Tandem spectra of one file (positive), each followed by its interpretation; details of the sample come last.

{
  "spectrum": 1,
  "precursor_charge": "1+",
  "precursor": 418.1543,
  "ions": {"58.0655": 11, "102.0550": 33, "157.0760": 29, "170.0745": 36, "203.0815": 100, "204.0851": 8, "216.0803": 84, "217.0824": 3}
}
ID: Formula candidates: C19H24N5O4S+ 0.59. The first would be C19H23N5O4S as [M+H]+. If C19H24N5O4S+: assigned ions: 203.0815 C11H11N2O2+, 170.0745 C7H12N3S+, 157.0760 C10H9N2+, 102.0550 C4H8NO2+, 58.0655 C3H8N+. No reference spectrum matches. Eluted at 0.6 min.

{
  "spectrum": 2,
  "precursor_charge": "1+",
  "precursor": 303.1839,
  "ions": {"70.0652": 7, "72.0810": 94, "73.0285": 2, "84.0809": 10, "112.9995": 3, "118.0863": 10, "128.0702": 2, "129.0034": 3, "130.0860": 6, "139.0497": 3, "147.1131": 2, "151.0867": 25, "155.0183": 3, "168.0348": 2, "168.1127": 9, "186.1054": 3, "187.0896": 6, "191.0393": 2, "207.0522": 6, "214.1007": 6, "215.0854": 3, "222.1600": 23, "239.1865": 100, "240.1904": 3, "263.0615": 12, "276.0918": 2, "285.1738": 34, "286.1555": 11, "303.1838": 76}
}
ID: Precursor loses H2O to 285.1738. Low-mass fragments fit 168.1127 C8H14N3O+, 130.0860 C6H12NO2+, 118.0863 C5H12NO2+, 84.0809 C5H10N+, 72.0810 C4H10N+, 70.0652 C4H8N+. Formula candidates: C13H27N4O2S+ 0.13. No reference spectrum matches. Eluted at 0.3 min.

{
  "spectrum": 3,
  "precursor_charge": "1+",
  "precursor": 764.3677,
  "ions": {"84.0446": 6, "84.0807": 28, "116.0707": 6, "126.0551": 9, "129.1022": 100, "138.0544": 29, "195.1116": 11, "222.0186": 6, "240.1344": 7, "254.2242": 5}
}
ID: Low-mass fragments fit 129.1022 C6H13N2O+, 126.0551 C6H8NO2+, 116.0707 C5H10NO2+, 84.0807 C5H10N+, 84.0446 C4H6NO+. Often a marker: 84.0807 (lysine or pipecolate immonium); isomers are possible. No formula scored well. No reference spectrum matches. Eluted at 0.5 min.

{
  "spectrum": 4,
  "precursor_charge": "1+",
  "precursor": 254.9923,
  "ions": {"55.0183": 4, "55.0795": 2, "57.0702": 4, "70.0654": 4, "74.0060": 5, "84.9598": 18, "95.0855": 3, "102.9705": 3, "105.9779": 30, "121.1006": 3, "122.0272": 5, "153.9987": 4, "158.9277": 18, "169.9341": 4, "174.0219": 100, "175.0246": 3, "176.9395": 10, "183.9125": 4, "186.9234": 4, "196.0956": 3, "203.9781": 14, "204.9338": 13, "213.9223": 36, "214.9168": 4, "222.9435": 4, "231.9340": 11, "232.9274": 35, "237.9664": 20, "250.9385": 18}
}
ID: Likely inorganic or metal-containing ion. (p = 0.65). Eluted at 0.6 min.

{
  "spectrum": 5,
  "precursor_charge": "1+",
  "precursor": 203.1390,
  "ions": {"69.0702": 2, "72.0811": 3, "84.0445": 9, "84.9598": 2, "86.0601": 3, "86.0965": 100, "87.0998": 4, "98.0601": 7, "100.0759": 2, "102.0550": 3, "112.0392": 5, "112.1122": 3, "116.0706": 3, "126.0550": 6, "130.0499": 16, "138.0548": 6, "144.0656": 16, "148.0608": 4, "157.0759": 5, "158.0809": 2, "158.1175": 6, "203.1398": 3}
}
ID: Ion C9H19N2O3+, likely [M+H]+ of C9H18N2O3; structure open. Class: Carboxylic acids and derivatives. (p = 0.88). Eluted at 0.4 min.
Assigned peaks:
  m/z 84.0445 C4H6NO+
  m/z 86.0965 C5H12N+
  m/z 98.0601 C5H8NO+
  m/z 126.0550 C6H8NO2+ (C3H11NO lost)
  m/z 130.0499 C5H8NO3+ (C4H11N lost)
  m/z 144.0656 C6H10NO3+ (C3H9N lost)
  m/z 158.1175 C8H16NO2+ (CH3NO lost)
  m/z 203.1398 precursor

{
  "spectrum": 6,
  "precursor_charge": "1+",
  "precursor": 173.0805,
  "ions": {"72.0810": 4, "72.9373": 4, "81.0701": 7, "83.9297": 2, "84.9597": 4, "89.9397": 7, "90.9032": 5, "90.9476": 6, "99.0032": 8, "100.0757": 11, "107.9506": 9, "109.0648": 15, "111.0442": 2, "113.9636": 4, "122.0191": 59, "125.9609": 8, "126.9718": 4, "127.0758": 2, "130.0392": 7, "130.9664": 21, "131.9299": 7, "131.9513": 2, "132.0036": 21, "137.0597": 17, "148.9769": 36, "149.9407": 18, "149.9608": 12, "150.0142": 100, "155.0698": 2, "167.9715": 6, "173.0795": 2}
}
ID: Precursor loses 2 H2O to 137.0597, CH2O2 + H2O to 109.0648. Low-mass fragments fit 109.0648 C7H9O+, 100.0757 C5H10NO+, 81.0701 C6H9+. No formula scored well. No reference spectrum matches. Eluted at 0.9 min.

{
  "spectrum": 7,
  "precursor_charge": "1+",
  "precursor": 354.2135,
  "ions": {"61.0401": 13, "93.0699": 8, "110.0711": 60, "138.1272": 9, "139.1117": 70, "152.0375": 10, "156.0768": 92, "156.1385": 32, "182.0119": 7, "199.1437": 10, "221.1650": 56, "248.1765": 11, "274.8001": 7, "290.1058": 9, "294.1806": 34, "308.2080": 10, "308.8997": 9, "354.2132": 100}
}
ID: Ion formula probably C16H28N5O4+. (p = 0.78). Eluted at 0.9 min.
Assigned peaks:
  m/z 93.0699 C7H9+
  m/z 110.0711 C5H8N3+
  m/z 138.1272 C9H16N+
  m/z 139.1117 C9H15O+
  m/z 156.0768 C6H10N3O2+
  m/z 156.1385 C9H18NO+
  m/z 199.1437 C10H19N2O2+
  m/z 221.1650 C13H21N2O+
  m/z 248.1765 C14H22N3O+
  m/z 294.1806 C15H24N3O3+ (CH4N2O lost)
  m/z 308.2080 C15H26N5O2+ (CH2O2 lost)
  m/z 354.2132 precursor

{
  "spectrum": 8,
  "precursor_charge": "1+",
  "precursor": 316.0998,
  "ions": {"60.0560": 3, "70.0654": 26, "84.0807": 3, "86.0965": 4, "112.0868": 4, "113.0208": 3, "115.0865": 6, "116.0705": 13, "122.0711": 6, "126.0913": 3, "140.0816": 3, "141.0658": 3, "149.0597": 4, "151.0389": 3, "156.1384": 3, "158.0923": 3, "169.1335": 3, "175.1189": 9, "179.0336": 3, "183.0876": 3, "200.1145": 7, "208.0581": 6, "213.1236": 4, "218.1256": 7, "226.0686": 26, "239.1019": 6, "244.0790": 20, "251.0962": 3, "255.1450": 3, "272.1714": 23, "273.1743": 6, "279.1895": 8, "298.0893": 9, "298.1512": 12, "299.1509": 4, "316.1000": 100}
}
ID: Tentatively N-Acetylmuramic Acid, CC(=O)NC1C(O)OC(CO)C(O)C1OC(C)C(=O)O (C11H19NO8, [M+Na]+). (p = 0.56). Eluted at 0.4 min.
Ranked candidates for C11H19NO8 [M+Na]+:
  N-Acetylmuramic Acid, CC(=O)NC1C(O)OC(CO)C(O)C1OC(C)C(=O)O: 78%
  other: 22%
Assigned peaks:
  m/z 70.0654 C4H8N+
  m/z 84.0807 C5H10N+
  m/z 86.0965 C5H12N+
  m/z 113.0208 C3H6NaO3+
  m/z 116.0705 C5H10NO2+
  m/z 126.0913 C7H12NO+
  m/z 149.0597 C9H9O2+
  m/z 151.0389 C8H7O3+
  m/z 179.0336 C9H7O4+
  m/z 208.0581 C8H11NNaO4+
  m/z 226.0686 C8H13NNaO5+ (C3H6O3 lost)
  m/z 244.0790 C8H15NNaO6+ (C3H4O2 lost)
  m/z 298.0893 C11H17NNaO7+ (H2O lost)
  m/z 316.1000 precursor

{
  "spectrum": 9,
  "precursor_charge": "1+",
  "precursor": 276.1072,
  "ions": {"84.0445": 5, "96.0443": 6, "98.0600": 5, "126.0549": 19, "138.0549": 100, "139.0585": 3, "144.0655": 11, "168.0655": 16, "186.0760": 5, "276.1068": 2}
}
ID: [M+H-H2O]+ of C11H19NO8, probably N-Acetylmuramic Acid, CC(=O)NC1C(O)OC(CO)C(O)C1OC(C)C(=O)O. Class: Organooxygen compounds. (p = 0.77). Eluted at 0.4 min.
Ranked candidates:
  N-Acetylmuramic Acid, CC(=O)NC1C(O)OC(CO)C(O)C1OC(C)C(=O)O as [M+H-H2O]+: 77%
  CC(O)=NC1C2OCC(O2)C(O)C1OC(C)C(=O)O as [M+H]+: 13%
  other: 10%
Assigned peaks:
  m/z 84.0445 C4H6NO+
  m/z 96.0443 C5H6NO+
  m/z 98.0600 C5H8NO+
  m/z 126.0549 C6H8NO2+
  m/z 138.0549 C7H8NO2+
  m/z 144.0655 C6H10NO3+
  m/z 168.0655 C8H10NO3+
  m/z 186.0760 C8H12NO4+ (C3H6O3 lost)
  m/z 276.1068 precursor

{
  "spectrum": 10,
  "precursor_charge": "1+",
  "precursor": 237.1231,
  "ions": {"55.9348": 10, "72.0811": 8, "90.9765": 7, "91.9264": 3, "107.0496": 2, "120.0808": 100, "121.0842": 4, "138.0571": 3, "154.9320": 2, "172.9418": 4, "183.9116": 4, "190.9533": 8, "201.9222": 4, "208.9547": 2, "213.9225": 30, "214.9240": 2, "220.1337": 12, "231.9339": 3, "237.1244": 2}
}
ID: Ion C12H17N2O3+, likely [M+H]+ of C12H16N2O3; structure open. A better scan would help confirm this. (p = 0.90). Eluted at 0.6 min.
Assigned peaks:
  m/z 72.0811 C4H10N+
  m/z 120.0808 C8H10N+
  m/z 237.1244 precursor

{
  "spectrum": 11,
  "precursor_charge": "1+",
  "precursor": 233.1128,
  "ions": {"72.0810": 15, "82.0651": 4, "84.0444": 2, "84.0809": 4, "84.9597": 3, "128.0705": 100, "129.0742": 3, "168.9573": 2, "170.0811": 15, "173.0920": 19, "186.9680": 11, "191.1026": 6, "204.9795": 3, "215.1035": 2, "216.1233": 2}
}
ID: Tentatively N-acetyl-LL-2,6-diaminopimelic acid, CC(=O)NC(CCCC(N)C(=O)O)C(=O)O (C9H16N2O5, [M+H]+). Class: Carboxylic acids and derivatives. (p = 0.63). Eluted at 0.3 min.
Ranked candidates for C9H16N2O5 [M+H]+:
  N-acetyl-LL-2,6-diaminopimelic acid, CC(=O)NC(CCCC(N)C(=O)O)C(=O)O: 63%
  other: 37%
Assigned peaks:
  m/z 72.0810 C4H10N+
  m/z 128.0705 C6H10NO2+
  m/z 170.0811 C8H12NO3+ (CH5NO2 lost)
  m/z 173.0920 C7H13N2O3+ (C2H4O2 lost)
  m/z 191.1026 C7H15N2O4+ (C2H2O lost)

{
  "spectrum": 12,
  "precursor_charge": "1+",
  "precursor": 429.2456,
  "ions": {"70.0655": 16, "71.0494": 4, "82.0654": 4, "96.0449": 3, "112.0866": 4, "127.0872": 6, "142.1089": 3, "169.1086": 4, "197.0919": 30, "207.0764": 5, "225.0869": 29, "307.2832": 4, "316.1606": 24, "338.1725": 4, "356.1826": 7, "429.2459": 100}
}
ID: Ion formula probably C18H33N6O6+. (p = 0.72). Eluted at 1.0 min.
Assigned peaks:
  m/z 70.0655 C4H8N+
  m/z 71.0494 C4H7O+
  m/z 82.0654 C5H8N+
  m/z 96.0449 C5H6NO+
  m/z 112.0866 C5H10N3+
  m/z 127.0872 C6H11N2O+
  m/z 142.1089 C5H12N5+
  m/z 169.1086 C7H13N4O+
  m/z 197.0919 C9H13N2O3+
  m/z 207.0764 C10H11N2O3+
  m/z 225.0869 C10H13N2O4+
  m/z 316.1606 C12H22N5O5+
  m/z 356.1826 C16H26N3O6+ (C2H7N3 lost)
  m/z 429.2459 precursor

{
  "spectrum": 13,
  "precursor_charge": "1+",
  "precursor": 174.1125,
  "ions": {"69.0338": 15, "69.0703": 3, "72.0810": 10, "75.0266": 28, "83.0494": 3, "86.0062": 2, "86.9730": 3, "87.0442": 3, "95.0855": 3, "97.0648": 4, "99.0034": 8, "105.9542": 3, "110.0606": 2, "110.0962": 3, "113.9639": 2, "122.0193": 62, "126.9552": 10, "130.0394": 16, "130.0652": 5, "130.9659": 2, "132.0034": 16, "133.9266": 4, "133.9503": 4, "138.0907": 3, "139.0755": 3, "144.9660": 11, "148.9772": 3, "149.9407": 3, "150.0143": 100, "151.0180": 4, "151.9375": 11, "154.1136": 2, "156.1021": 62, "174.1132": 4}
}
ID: Ion C8H16NO3+, likely [M+H]+ of C8H15NO3; structure open. Much of the strong signal is not assigned to this ion. Eluted at 1.1 min.

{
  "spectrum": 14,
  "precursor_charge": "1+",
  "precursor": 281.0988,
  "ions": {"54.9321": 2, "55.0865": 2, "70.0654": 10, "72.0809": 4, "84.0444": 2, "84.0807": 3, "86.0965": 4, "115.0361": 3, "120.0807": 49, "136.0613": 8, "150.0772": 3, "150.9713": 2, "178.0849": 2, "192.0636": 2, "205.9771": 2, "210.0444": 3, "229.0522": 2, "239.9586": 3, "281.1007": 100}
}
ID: Low-mass fragments fit 150.0772 C6H8N5+, 136.0613 C5H6N5+, 120.0807 C8H10N+, 84.0807 C5H10N+, 72.0809 C4H10N+, 70.0654 C4H8N+. Often a marker: 136.0613 (protonated adenine), 120.0807 (phenylalanine immonium), 70.0654 (proline immonium); isomers are possible. Formula candidates: C10H13N6O4+ 0.38. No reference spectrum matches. Eluted at 0.5 min.

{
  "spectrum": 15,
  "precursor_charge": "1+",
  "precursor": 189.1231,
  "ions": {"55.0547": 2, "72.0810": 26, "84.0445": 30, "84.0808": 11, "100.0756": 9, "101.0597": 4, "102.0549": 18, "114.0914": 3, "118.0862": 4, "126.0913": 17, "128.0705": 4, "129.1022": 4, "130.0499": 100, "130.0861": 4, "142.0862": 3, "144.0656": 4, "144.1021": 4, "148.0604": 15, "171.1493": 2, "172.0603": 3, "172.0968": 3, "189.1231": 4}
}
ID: Ion C8H17N2O3+, likely [M+H]+ of C8H16N2O3; structure open. (p = 0.75). Eluted at 0.3 min.
Assigned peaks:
  m/z 72.0810 C4H10N+
  m/z 84.0445 C4H6NO+
  m/z 84.0808 C5H10N+
  m/z 100.0756 C5H10NO+ (C3H7NO2 lost)
  m/z 101.0597 C5H9O2+ (C3H8N2O lost)
  m/z 102.0549 C4H8NO2+ (C4H9NO lost)
  m/z 126.0913 C7H12NO+ (CH5NO2 lost)
  m/z 129.1022 C6H13N2O+ (C2H4O2 lost)
  m/z 130.0499 C5H8NO3+ (C3H9N lost)
  m/z 144.0656 C6H10NO3+ (C2H7N lost)
  m/z 144.1021 C7H14NO2+ (CH3NO lost)
  m/z 189.1231 precursor

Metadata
Source: Mus musculus
Mass spectrometer: Q Exactive
Preparation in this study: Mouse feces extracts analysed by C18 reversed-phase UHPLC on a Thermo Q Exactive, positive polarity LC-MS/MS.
Sample: medium: low-fat diet; genotype: wild type; material: feces
Study: SEED - Fpr1
